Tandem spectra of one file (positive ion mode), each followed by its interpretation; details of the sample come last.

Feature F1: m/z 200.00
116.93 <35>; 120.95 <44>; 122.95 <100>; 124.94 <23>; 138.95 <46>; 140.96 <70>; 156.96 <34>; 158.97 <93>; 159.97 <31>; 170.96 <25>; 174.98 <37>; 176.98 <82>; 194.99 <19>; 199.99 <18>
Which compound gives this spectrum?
Likely inorganic or metal-containing ion. Confidence 0.80. Observed at 301 s.

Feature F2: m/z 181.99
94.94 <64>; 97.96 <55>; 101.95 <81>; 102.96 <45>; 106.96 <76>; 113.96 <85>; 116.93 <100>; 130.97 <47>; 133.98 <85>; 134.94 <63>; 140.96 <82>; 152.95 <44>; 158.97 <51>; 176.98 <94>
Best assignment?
Likely inorganic or metal-containing ion. Confidence 0.65. Observed at 304 s.

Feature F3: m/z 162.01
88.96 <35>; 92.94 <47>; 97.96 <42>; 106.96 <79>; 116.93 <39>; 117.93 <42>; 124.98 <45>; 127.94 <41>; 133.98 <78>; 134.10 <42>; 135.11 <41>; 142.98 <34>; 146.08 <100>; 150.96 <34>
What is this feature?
Likely inorganic or metal-containing ion. Confidence 0.65. Observed at 305 s.

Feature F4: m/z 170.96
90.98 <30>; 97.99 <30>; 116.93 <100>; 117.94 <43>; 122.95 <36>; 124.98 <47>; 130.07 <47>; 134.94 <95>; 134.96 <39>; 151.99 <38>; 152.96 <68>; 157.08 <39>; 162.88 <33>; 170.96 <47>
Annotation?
Likely inorganic or metal-containing ion. Confidence 0.65. Observed at 314 s.

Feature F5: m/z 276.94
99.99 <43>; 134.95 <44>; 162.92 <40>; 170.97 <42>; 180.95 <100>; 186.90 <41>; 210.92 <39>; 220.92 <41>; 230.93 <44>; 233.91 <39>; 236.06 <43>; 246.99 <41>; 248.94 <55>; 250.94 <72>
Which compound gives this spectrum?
Likely inorganic or metal-containing ion. Confidence 0.65. Observed at 315 s.

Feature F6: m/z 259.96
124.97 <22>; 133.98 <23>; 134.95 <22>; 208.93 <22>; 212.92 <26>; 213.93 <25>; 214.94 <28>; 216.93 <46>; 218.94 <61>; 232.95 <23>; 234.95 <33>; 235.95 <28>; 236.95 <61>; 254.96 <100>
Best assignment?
Likely inorganic or metal-containing ion. Confidence 0.65. Observed at 318 s.

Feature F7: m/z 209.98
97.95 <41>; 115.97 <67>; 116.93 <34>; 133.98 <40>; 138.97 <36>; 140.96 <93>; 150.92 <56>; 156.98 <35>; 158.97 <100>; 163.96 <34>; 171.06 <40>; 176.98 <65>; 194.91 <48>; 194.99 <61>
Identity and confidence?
Likely inorganic or metal-containing ion. Confidence 0.65. Observed at 320 s.

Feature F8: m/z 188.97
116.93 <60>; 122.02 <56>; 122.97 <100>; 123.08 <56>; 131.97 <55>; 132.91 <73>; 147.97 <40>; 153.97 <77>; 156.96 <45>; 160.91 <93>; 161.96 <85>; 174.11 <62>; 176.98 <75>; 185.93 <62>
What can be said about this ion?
Likely inorganic or metal-containing ion. Confidence 0.65. Observed at 321 s.

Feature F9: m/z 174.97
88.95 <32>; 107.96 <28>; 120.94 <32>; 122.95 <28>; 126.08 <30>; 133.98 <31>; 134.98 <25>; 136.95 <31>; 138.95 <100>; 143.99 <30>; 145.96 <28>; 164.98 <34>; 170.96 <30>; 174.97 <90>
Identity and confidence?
Likely inorganic or metal-containing ion. Confidence 0.65. Observed at 322 s.

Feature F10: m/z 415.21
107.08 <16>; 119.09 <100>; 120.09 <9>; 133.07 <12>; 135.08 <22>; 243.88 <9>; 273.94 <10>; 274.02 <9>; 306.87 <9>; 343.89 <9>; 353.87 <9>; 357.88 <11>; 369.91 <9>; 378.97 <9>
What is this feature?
Tentative composition C24H31O6+. Observed at 332 s.

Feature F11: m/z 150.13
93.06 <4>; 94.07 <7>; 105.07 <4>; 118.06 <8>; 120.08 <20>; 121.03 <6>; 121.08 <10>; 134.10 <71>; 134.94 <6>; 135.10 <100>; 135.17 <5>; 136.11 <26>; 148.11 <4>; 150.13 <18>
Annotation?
The ion is C10H16N+. Likely class: Pyridines and derivatives. A better scan would help confirm this. Confidence 0.98. Observed at 333 s.

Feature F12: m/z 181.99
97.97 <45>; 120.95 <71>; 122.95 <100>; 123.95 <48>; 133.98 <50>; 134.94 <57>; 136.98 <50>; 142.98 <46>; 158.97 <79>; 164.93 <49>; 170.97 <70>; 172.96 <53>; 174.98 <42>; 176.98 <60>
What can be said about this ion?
Likely inorganic or metal-containing ion. Confidence 0.65. Observed at 342 s.

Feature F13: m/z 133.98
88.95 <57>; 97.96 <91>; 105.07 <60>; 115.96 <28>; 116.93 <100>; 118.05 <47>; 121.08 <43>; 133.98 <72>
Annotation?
Likely inorganic or metal-containing ion. Confidence 0.65. Observed at 343 s.

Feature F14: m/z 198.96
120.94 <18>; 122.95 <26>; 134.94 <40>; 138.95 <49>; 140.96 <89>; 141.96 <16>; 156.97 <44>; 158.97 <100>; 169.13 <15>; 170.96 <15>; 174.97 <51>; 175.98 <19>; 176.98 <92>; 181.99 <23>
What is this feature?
Likely inorganic or metal-containing ion. Confidence 0.80. Observed at 343 s.

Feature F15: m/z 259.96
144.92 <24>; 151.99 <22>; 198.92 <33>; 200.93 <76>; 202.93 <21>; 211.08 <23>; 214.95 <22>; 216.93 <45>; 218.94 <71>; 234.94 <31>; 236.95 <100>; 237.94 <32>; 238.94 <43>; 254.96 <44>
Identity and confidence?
Likely inorganic or metal-containing ion. Confidence 0.65. Observed at 345 s.

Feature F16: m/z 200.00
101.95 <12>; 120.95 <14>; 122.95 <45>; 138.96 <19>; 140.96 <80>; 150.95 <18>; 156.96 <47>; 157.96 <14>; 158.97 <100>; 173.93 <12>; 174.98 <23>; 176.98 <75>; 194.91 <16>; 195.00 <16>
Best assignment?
Likely inorganic or metal-containing ion. Confidence 0.80. Observed at 354 s.

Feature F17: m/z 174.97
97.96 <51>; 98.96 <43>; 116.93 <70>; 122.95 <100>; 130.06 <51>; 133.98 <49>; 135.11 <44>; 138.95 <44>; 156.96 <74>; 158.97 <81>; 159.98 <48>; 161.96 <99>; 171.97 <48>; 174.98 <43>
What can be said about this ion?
Likely inorganic or metal-containing ion. Confidence 0.65. Observed at 354 s.

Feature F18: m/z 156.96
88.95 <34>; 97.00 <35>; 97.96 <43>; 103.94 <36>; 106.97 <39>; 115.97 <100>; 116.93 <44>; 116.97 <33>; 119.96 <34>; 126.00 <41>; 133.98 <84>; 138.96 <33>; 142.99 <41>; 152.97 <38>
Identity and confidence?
Likely inorganic or metal-containing ion. Confidence 0.65. Observed at 359 s.

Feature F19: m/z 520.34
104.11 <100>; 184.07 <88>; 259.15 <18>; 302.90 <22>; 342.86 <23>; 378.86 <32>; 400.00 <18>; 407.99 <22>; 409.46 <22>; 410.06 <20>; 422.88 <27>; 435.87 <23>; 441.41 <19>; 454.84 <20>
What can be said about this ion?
Tentative composition C26H51NO7P+. Observed at 367 s.

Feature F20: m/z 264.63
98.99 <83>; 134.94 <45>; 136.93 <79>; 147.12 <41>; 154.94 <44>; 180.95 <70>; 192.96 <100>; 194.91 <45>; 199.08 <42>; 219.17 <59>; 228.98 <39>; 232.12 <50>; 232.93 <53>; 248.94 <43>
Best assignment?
Likely inorganic or metal-containing ion. Confidence 0.65. Observed at 372 s.

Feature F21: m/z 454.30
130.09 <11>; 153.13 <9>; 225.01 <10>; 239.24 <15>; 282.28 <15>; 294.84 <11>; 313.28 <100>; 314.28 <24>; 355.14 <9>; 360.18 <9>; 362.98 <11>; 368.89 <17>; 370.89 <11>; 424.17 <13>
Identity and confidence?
Tentative composition C21H45NO7P+. Observed at 373 s.

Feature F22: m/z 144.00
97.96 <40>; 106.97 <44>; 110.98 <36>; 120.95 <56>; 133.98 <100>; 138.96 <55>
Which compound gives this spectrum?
Likely inorganic or metal-containing ion. Confidence 0.65. Observed at 374 s.

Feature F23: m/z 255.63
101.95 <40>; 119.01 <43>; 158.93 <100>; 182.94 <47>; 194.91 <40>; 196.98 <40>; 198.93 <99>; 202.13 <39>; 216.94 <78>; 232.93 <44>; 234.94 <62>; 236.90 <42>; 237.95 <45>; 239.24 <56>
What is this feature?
Likely inorganic or metal-containing ion. Confidence 0.65. Observed at 375 s.

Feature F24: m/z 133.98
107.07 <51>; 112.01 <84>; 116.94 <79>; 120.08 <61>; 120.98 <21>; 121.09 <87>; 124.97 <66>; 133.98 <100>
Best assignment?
Likely inorganic or metal-containing ion. A better scan would help confirm this. Confidence 0.68. Observed at 376 s.

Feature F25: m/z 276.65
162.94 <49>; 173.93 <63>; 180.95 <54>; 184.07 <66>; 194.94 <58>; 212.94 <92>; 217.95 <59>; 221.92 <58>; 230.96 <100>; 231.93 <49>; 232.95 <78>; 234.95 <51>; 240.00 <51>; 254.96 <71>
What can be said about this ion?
Likely inorganic or metal-containing ion. Confidence 0.65. Observed at 377 s.

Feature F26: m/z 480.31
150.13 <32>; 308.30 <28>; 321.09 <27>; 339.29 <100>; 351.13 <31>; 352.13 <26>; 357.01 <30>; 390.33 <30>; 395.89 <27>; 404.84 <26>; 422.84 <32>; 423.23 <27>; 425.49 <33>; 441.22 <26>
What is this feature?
The ion is C23H47NO7P+. A better scan would help confirm this. Observed at 378 s.

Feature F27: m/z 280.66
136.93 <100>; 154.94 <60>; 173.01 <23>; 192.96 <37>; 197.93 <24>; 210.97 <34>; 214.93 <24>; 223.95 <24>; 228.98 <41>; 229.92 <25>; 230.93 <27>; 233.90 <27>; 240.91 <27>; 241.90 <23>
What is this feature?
Likely inorganic or metal-containing ion. Confidence 0.65. Observed at 380 s.

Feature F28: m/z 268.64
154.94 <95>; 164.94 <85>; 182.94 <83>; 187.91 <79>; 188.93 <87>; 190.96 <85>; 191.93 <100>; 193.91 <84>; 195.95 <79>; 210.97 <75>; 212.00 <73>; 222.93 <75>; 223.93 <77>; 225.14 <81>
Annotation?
Likely inorganic or metal-containing ion. Confidence 0.65. Observed at 381 s.

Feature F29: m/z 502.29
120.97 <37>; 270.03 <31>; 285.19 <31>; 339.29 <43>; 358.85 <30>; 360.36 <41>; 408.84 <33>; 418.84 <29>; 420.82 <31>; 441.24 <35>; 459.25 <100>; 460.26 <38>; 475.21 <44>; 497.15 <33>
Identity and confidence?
Tentative composition C23H46NNaO7P+. A better scan would help confirm this. Observed at 381 s.

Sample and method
Source: Homo sapiens
MS platform: maXis
Sample metadata: method: maXis qTOF, positive mode; material: sputum; clinical group: cystic fibrosis; extract: ethyl acetate then methanol
Dataset: 4y longitudinal
Repository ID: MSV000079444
